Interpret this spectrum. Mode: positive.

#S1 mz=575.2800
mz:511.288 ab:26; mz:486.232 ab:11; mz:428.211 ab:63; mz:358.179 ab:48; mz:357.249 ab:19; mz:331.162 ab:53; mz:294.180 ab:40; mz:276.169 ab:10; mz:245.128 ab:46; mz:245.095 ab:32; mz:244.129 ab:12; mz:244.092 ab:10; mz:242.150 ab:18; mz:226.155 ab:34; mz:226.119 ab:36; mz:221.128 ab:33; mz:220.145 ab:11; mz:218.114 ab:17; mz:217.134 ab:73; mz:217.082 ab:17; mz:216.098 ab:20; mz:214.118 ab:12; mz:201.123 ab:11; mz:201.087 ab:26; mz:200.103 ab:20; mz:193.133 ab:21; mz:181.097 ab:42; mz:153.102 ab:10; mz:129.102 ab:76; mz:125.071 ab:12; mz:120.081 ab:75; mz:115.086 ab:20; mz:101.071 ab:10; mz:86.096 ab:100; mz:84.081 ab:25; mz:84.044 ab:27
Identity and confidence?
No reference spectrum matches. Formula: undetermined. By mass alone: 153.102 C8H13N2O+, 129.102 C6H13N2O+, 125.071 C6H9N2O+, 120.081 C8H10N+, 115.086 C5H11N2O+, 101.071 C4H9N2O+, 86.096 C5H12N+, 84.081 C5H10N+, 84.044 C4H6NO+. Observed at 1.5 min.

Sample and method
Organism or sample type: Bacillus cereus
Mass spectrometer: Q Exactive
Preparation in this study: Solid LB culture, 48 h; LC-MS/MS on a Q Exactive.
Run details: medium: LB agar; genotype: cesPT mutant; strain: AH187; time: 48 h
Project: Baccereus
